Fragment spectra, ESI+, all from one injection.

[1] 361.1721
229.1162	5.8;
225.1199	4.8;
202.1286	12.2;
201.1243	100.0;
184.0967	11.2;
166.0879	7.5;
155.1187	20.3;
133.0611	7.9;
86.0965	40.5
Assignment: C14H25N4O7+; most likely C14H24N4O7 as [M+H]+. No structure assigned. Observed at 47 s.
Possible structures for C14H24N4O7 [M+H]+ (probability): 15% Asp-Leu-Asn, CC(C)CC(NC(=O)C(N)CC(=O)O)C(=O)NC(CC(N)=O)C(=O)O | 85% none of these
Fragment ions: m/z 86.0965 C5H12N+ | m/z 133.0611 C4H9N2O3+ | m/z 155.1187 C8H15N2O+ | m/z 184.0967 C9H14NO3+ | m/z 201.1243 C9H17N2O3+ | m/z 225.1199 C6H17N4O5+

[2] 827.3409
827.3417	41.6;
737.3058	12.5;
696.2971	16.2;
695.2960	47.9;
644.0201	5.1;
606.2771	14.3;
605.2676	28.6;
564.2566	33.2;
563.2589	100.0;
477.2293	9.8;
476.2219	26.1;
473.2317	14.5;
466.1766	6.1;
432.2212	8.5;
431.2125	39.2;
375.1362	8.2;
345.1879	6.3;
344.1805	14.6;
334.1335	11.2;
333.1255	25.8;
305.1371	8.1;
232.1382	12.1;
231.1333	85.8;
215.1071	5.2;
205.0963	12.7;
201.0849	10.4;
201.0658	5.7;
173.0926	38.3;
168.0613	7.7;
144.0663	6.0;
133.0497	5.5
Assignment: Small ions: 173.0926 C7H13N2O3+, 144.0663 C6H10NO3+, 133.0497 C5H9O4+. Observed at 140 s.

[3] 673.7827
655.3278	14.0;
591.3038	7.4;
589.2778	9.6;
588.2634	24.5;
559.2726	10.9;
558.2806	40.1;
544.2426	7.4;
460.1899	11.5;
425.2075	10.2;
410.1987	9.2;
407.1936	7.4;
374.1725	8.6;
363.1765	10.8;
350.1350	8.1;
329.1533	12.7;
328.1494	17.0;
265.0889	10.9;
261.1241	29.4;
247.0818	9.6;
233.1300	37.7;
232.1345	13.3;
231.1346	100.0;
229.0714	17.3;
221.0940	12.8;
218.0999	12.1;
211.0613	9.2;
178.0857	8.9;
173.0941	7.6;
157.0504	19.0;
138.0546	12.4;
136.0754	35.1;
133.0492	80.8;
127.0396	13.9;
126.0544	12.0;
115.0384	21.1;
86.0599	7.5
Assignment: Small ions: 127.0396 C6H7O3+, 86.0599 C4H8NO+. Observed at 160 s.

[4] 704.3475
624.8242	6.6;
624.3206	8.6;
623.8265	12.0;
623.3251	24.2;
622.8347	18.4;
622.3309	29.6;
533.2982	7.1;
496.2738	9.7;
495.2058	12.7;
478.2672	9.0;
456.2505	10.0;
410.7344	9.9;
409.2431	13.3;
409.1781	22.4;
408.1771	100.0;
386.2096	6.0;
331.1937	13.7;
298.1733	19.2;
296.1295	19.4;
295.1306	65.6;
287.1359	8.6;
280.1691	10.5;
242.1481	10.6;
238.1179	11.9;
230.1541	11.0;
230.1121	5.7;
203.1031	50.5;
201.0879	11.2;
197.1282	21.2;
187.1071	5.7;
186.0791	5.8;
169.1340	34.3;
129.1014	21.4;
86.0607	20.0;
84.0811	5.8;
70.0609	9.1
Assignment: Small ions: 169.1340 C9H17N2O+, 86.0607 C4H8NO+, 84.0811 C5H10N+. Observed at 164 s.

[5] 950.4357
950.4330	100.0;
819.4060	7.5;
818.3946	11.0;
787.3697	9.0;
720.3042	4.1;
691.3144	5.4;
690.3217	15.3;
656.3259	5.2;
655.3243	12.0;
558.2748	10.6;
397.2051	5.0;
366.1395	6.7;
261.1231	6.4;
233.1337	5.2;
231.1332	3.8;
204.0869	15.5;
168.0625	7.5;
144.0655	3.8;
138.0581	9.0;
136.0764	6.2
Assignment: Mass differences fit C5H8O4 to 818.3946. Small ions: 144.0655 C6H10NO3+, 136.0764 C8H10NO+. Observed at 167 s.

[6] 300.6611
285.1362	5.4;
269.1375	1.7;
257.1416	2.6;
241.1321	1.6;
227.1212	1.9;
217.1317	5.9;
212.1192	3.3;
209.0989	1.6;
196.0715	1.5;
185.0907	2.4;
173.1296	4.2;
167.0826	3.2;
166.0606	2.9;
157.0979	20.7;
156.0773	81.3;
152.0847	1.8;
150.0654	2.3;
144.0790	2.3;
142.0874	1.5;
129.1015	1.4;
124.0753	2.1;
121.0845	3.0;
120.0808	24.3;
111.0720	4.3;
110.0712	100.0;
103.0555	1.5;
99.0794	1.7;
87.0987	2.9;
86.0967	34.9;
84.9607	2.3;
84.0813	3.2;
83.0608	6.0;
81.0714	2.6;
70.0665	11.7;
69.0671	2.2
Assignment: Small ions: 86.0967 C5H12N+, 83.0608 C4H7N2+. Observed at 174 s.

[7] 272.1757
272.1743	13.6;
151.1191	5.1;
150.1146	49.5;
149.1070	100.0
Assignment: C16H22N3O+; most likely C16H21N3O as [M+H]+. No structure assigned. Observed at 174 s.
Possible structures for C16H21N3O [M+H]+ (probability): 6% CC(C)c1cc(N)cc(CC(C)c2cc(=O)cc[nH]2)n1 | 3% Cc1c(CCc2ccc(N)c(O)c2)nc2n1CCCC2 | 3% ON=C1C2CN3CCN(C2)CC1(Cc1ccccc1)C3 | 88% none of these
Fragment ions: m/z 149.1070 C9H13N2+ | m/z 150.1146 C9H14N2+• | m/z 272.1743 precursor

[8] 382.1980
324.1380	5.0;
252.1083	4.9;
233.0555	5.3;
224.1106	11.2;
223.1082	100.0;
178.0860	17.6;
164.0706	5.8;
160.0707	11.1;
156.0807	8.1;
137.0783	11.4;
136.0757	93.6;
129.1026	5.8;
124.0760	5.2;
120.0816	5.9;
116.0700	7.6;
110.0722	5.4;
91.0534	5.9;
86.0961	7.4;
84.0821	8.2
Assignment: Tentatively Ser-Tyr-Ile, CCC(C)C(NC(=O)C(Cc1ccc(O)cc1)NC(=O)C(N)CO)C(=O)O or a related isomer (C18H27N3O6, [M+H]+). Observed at 175 s.
Possible structures for C18H27N3O6 [M+H]+ (probability): 17% Ser-Tyr-Ile, CCC(C)C(NC(=O)C(Cc1ccc(O)cc1)NC(=O)C(N)CO)C(=O)O | 13% Ser-Tyr-Leu, CC(C)CC(NC(=O)C(Cc1ccc(O)cc1)NC(=O)C(N)CO)C(=O)O | 70% none of these
Fragment ions: m/z 86.0961 C5H12N+ | m/z 91.0534 C7H7+ | m/z 110.0722 C5H8N3+ | m/z 116.0700 C5H10NO2+ | m/z 120.0816 C8H10N+ | m/z 124.0760 C7H10NO+ | m/z 129.1026 C6H13N2O+ | m/z 136.0757 C8H10NO+ | m/z 156.0807 C11H10N+ | m/z 164.0706 C9H10NO2+ | m/z 178.0860 C10H12NO2+ | m/z 223.1082 C11H15N2O3+

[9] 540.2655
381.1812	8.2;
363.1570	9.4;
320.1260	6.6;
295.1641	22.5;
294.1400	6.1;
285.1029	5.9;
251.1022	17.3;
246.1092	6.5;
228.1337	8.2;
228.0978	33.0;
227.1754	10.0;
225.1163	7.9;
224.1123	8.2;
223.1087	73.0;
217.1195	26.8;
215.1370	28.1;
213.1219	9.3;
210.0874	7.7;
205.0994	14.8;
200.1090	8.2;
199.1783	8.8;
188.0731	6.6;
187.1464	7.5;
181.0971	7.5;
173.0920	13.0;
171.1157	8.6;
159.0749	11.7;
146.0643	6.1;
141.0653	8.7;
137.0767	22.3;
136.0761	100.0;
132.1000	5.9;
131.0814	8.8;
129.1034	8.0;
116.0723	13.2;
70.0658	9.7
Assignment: Tentatively CCC(C)C(NC(=O)C(C)NC(=O)C(Cc1ccc(O)cc1)NC(=O)C(N)CO)C(=O)NC(CO)C(=O)O or a related isomer (C24H37N5O9, [M+H]+). Class: Polypeptides. Observed at 178 s.
Fragment ions: m/z 70.0658 C4H8N+ | m/z 131.0814 C5H11N2O2+ | m/z 136.0761 C8H10NO+ | m/z 141.0653 C6H9N2O2+ | m/z 173.0920 C7H13N2O3+ | m/z 181.0971 C9H13N2O2+ | m/z 210.0874 C9H12N3O3+ | m/z 217.1195 C9H17N2O4+ | m/z 223.1087 C11H15N2O3+ | m/z 227.1754 C12H23N2O2+ | m/z 228.0978 C9H14N3O4+ | m/z 228.1337 C10H18N3O3+ | m/z 246.1092 C9H16N3O5+ | m/z 251.1022 C12H15N2O4+ | m/z 285.1029 C19H13N2O+ | m/z 294.1400 C9H20N5O6+ | m/z 363.1570 C18H23N2O6+ | m/z 381.1812 C22H25N2O4+

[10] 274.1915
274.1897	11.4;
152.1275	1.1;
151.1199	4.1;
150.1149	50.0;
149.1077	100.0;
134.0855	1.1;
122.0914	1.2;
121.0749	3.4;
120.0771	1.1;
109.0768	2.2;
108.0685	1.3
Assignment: Tentative formulas, best first: C16H24N3O+ 0.87. If right, neutral C16H23N3O, [M+H]+. Small ions: 149.1077 C9H13N2+. Observed at 179 s.

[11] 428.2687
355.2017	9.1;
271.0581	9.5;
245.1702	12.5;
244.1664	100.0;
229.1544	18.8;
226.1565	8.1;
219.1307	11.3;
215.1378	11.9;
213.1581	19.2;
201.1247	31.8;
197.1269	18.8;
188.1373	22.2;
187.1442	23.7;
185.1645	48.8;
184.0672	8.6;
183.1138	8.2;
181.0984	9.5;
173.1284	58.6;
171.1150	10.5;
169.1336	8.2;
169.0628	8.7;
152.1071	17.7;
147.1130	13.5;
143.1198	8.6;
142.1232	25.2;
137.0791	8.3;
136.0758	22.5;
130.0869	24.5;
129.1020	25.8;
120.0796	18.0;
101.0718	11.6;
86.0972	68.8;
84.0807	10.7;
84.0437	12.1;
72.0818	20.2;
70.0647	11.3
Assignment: Small ions: 169.1336 C9H17N2O+, 152.1071 C9H14NO+, 147.1130 C6H15N2O2+, 142.1232 C8H16NO+, 136.0758 C8H10NO+, 130.0869 C6H12NO2+, 84.0807 C5H10N+, 70.0647 C4H8N+. Observed at 184 s.

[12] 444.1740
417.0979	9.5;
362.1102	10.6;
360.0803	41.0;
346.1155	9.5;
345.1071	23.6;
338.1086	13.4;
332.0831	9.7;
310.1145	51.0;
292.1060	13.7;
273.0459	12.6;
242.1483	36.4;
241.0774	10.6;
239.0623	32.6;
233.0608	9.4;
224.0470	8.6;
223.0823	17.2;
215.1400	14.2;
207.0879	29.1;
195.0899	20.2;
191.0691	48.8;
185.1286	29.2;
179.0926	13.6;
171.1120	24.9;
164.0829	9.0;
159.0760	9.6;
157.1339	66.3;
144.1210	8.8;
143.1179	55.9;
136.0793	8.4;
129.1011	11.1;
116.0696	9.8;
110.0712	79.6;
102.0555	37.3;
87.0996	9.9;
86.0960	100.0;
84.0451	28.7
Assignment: Small ions: 159.0760 C6H11N2O3+, 157.1339 C8H17N2O+, 143.1179 C7H15N2O+, 110.0712 C5H8N3+, 102.0555 C4H8NO2+, 86.0960 C5H12N+, 84.0451 C4H6NO+. Observed at 185 s.

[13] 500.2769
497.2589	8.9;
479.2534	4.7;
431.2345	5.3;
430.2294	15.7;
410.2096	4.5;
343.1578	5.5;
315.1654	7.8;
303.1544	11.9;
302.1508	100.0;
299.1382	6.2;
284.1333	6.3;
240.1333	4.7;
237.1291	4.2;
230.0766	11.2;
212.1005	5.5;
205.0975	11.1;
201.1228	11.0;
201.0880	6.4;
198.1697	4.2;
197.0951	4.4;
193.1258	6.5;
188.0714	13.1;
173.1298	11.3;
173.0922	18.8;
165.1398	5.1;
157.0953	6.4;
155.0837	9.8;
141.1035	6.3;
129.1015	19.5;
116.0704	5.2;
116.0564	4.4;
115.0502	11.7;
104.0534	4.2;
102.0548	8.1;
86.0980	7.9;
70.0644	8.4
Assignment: Small ions: 173.0922 C7H13N2O3+, 116.0704 C5H10NO2+, 115.0502 C4H7N2O2+, 102.0548 C4H8NO2+. Observed at 187 s.

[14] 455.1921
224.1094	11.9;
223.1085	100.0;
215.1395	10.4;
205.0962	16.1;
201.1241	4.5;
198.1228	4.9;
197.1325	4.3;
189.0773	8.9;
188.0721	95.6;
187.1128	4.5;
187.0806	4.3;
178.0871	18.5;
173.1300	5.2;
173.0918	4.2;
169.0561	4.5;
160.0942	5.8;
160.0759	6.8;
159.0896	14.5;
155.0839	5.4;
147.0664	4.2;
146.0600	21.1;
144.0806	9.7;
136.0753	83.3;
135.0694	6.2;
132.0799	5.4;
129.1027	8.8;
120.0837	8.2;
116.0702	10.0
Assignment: Likely NC(CO)C(=O)NC(Cc1ccc(O)cc1)C(=O)NC(Cc1c[nH]c2ccccc12)C(=O)O or a close isomer (C23H26N4O6, [M+H]+). Observed at 195 s.
Possible structures for C23H26N4O6 [M+H]+ (probability): 72% NC(CO)C(=O)NC(Cc1ccc(O)cc1)C(=O)NC(Cc1c[nH]c2ccccc12)C(=O)O | 28% none of these
Fragment ions: m/z 116.0702 C5H10NO2+ | m/z 129.1027 C6H13N2O+ | m/z 136.0753 C8H10NO+ | m/z 144.0806 C10H10N+ | m/z 146.0600 C9H8NO+ | m/z 160.0759 C10H10NO+ | m/z 173.0918 C7H13N2O3+ | m/z 178.0871 C10H12NO2+ | m/z 187.1128 C13H15O+ | m/z 197.1325 C15H17+ | m/z 201.1241 C9H17N2O3+ | m/z 215.1395 C10H19N2O3+ | m/z 223.1085 C11H15N2O3+

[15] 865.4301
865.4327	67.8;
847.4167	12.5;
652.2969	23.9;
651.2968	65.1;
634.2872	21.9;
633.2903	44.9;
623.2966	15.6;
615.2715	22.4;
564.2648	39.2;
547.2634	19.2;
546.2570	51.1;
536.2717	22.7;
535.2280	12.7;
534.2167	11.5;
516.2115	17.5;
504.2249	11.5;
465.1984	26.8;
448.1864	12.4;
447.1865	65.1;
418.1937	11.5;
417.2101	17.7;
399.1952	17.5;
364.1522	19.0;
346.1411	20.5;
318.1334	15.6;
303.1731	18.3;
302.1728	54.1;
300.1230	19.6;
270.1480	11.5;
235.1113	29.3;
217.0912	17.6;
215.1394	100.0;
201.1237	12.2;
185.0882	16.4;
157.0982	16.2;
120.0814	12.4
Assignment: Best ion formula, uncertain: C39H61N8O14+. Observed at 197 s.
Fragment ions: m/z 120.0814 C8H10N+ | m/z 157.0982 C7H13N2O2+ | m/z 201.1237 C9H17N2O3+ | m/z 215.1394 C10H19N2O3+ | m/z 235.1113 C17H15O+ | m/z 270.1480 C15H18N4O+• | m/z 300.1230 C17H18NO4+ | m/z 302.1728 C14H20N7O+ | m/z 318.1334 C17H20NO5+ | m/z 448.1864 C25H26N3O5+ | m/z 623.2966 C34H43N2O9+ | m/z 634.2872 C32H44NO12+ | m/z 865.4327 precursor

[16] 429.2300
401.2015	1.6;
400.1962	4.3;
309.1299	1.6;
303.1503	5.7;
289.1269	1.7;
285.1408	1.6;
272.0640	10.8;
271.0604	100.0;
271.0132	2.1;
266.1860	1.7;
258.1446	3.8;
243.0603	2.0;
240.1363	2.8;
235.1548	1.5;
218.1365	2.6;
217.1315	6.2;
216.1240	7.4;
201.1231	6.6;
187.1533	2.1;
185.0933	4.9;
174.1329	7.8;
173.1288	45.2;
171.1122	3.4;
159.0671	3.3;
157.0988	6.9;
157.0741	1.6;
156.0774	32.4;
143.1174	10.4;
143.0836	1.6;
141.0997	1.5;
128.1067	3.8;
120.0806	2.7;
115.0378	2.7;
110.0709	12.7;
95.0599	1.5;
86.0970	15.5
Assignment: Small ions: 173.1288 C8H17N2O2+, 110.0709 C5H8N3+, 86.0970 C5H12N+. Observed at 210 s.

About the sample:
Species: Acinonyx jubatus
MS platform: maXis
Preparation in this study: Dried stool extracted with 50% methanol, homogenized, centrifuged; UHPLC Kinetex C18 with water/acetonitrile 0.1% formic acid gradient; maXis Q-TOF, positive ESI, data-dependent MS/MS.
This injection: material: feces; health: healthy; treatment: Special Beef diet
Title: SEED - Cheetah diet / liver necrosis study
Keywords: cheetah, liver, diet, food, fecal
